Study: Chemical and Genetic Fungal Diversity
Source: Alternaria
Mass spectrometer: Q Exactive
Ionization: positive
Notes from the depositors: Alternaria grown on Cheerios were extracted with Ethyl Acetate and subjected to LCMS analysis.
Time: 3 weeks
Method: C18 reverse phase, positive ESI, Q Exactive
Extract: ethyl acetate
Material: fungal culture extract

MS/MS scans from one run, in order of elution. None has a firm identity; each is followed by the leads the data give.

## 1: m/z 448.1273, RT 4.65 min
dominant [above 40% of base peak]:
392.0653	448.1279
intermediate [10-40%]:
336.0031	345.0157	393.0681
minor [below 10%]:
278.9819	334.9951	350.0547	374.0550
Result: Likely metal adduct ion.

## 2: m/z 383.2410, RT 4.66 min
dominant [above 40% of base peak]:
109.1010 [C8H13+]	243.1351	329.2102 [C21H29O3+ loss of 3 H2O]	347.2207 [C21H31O4+ loss of 2 H2O]
intermediate [10-40%]:
69.0699 [C5H9+]	81.0697 [C6H9+]	95.0854 [C7H11+]	107.0853 [C8H11+]	119.0853 [C9H11+]	121.1010	145.1009 [C11H13+]	147.1166 [C11H15+]	163.0362	198.1122	201.0902 [C13H13O2+]	207.1013 [C12H15O3+]	219.1009	221.1165 [C13H17O3+]	227.1065	245.1168	273.1482	311.1991 [C21H27O2+ loss of H8O4]
Result: C21H35O6+; most likely C21H34O6 as [M+H]+. No structure assigned. A better scan would help confirm this.

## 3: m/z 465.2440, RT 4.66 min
dominant [above 40% of base peak]:
433.2188 [C22H34NaO7+ loss of CH4O]	465.2468 [C23H38NaO8+ (precursor)]
intermediate [10-40%]:
434.2222
minor [below 10%]:
134.0962	199.0574 [C7H12NaO5+]	401.1923	419.2548
Result: Best ion formula, uncertain: C23H38NaO8+. Another ion of the same compound would help confirm this.

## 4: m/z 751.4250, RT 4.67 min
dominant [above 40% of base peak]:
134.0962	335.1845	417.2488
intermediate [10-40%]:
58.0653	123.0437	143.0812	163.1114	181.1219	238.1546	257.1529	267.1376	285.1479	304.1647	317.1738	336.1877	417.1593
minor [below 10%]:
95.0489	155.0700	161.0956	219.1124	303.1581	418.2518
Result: Small ions: 163.1114 C11H15O+, 155.0700 C8H11O3+, 143.0812 C6H11N2O2+, 134.0962 C9H12N+, 123.0437 C7H7O2+, 95.0489 C6H7O+, 58.0653 C3H8N+.

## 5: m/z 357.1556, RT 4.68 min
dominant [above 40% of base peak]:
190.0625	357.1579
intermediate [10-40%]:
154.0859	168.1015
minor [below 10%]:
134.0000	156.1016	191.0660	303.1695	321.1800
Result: Small ions: 156.1016 C8H14NO2+, 154.0859 C8H12NO2+.

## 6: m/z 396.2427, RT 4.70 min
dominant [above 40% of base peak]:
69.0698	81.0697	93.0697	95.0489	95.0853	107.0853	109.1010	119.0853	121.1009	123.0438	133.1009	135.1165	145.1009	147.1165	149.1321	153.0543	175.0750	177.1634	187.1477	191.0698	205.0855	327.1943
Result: Small ions: 153.0543 C8H9O3+, 149.1321 C11H17+, 147.1165 C11H15+, 145.1009 C11H13+, 135.1165 C10H15+, 133.1009 C10H13+, 123.0438 C7H7O2+, 119.0853 C9H11+, 109.1010 C8H13+, 107.0853 C8H11+, 95.0853 C7H11+, 95.0489 C6H7O+, 93.0697 C7H9+, 81.0697 C6H9+, 69.0698 C5H9+.

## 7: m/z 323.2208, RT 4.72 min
dominant [above 40% of base peak]:
57.0337 [C3H5O+]	71.0491 [C4H7O+]	81.0697 [C6H9+]	93.0697 [C7H9+]	99.0438 [C5H7O2+]	109.0646 [C7H9O+]	119.0853 [C9H11+]	135.1165 [C10H15+]	137.0595 [C8H9O2+]	145.1009 [C11H13+]	156.1016	159.1165 [C12H15+]	183.1163	201.1270	233.1531 [C15H21O2+ loss of C4H10O2]	273.1844 [C18H25O2+ loss of CH6O2]
intermediate [10-40%]:
95.0853 [C7H11+]	105.0697 [C8H9+]	131.0851 [C10H11+]	157.1008 [C12H13+]	237.1633 [C18H21+ loss of CH10O4]	255.1738 [C18H23O+ loss of CH8O3]
Result: C19H31O4+; most likely C19H30O4 as [M+H]+. No structure assigned.

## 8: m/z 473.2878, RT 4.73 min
dominant [above 40% of base peak]:
71.0491 [C4H7O+]	97.0646 [C6H9O+]	203.1062 [C13H15O2+]	433.1169	455.2811
intermediate [10-40%]:
69.0698 [C5H9+]	81.0698 [C6H9+]	83.0854 [C6H11+]	93.0697 [C7H9+]	95.0853 [C7H11+]	107.0853 [C8H11+]	109.1010 [C8H13+]	111.0802 [C7H11O+]	121.1010	133.1010 [C10H13+]	173.0957 [C12H13O+]	189.0907 [C12H13O2+]	335.0077	367.1890	385.1998 [C23H29O5+ loss of C5H12O]	391.0702	437.2729
Result: Composition C28H41O6+; not identified further.

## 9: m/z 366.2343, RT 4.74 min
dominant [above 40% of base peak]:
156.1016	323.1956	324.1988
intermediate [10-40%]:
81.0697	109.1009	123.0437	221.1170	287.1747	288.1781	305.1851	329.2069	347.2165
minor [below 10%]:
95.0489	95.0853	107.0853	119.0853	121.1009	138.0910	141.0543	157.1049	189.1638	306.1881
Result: Best ion formula, uncertain: C21H33O5+. What was isolated is the M+1 isotope of that ion.

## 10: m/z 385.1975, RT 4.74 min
dominant [above 40% of base peak]:
385.1975 [C21H30NaO5+ (precursor)]
intermediate [10-40%]:
163.0362 [C7H8NaO3+]	245.1506 [C14H22NaO2+]
minor [below 10%]:
246.1541
Result: C21H30NaO5+; most likely C21H30O5 as [M+Na]+. No structure assigned.
Candidates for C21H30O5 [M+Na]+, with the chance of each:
- Talarolutin A, CC1CC(=O)C2=C(O1)OC1(C)CCC3C(C)(C)C(O)CC(=O)C3(C)C1C2, p=0.06
- CC1CC(=O)C2=C(O1)OC1(C)CCC3(O)C(C)(C)CCC(=O)C3(C)C1C2, p=0.04
- not listed, p=0.90

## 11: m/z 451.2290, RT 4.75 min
dominant [above 40% of base peak]:
401.1923	451.2275 [C22H36NaO8+ (precursor)]
intermediate [10-40%]:
402.1958	418.1902	419.1971	433.2180 [C22H34NaO7+ loss of H2O]
minor [below 10%]:
74.0976	316.1599	390.1942	394.0709	395.0722	415.2068	432.2046	434.2223
Result: Best ion formula, uncertain: C22H36NaO8+.

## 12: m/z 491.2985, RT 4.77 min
dominant [above 40% of base peak]:
71.0490 [C4H7O+]	83.0853 [C6H11+]	347.2206 [C21H31O4+]
intermediate [10-40%]:
81.0697 [C6H9+]	111.0802 [C7H11O+]	127.0751 [C7H11O2+]	129.0907 [C7H13O2+]	189.0907 [C12H13O2+]	217.1218 [C14H17O2+]	219.1374 [C14H19O2+]	329.2101 [C21H29O3+]	348.2242	393.0680	394.0699	450.1327
minor [below 10%]:
71.0854 [C5H11+]	109.0645 [C7H9O+]	161.0956 [C11H13O+]	191.1061 [C12H15O2+]	259.1323 [C16H19O3+]	277.1425 [C16H21O4+]	365.2314 [C21H33O5+]
Result: Best ion formula, uncertain: C28H43O7+.

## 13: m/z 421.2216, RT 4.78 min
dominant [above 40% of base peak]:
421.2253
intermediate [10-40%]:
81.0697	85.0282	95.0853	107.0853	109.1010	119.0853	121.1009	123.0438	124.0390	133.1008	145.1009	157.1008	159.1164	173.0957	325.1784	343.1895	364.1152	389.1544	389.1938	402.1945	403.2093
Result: Small ions: 159.1164 C12H15+, 157.1008 C12H13+, 145.1009 C11H13+, 133.1008 C10H13+, 124.0390 C6H6NO2+, 123.0438 C7H7O2+, 119.0853 C9H11+, 109.1010 C8H13+, 107.0853 C8H11+, 95.0853 C7H11+, 85.0282 C4H5O2+, 81.0697 C6H9+.

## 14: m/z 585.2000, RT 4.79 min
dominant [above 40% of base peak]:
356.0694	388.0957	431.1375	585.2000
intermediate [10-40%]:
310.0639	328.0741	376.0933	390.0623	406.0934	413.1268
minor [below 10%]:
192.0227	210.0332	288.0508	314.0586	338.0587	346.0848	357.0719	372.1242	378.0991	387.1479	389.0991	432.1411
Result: Formula candidates: C28H33N4O8S+, score 0.19.

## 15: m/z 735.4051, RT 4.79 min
dominant [above 40% of base peak]:
401.2285 [C22H34NaO5+]
intermediate [10-40%]:
247.1662 [C14H24NaO2+]	402.2320
minor [below 10%]:
177.0518	357.1661 [C19H26NaO5+]
Result: C41H60NaO10+; most likely C41H60O10 as [M+Na]+. No structure assigned. Another ion of the same compound would help confirm this.
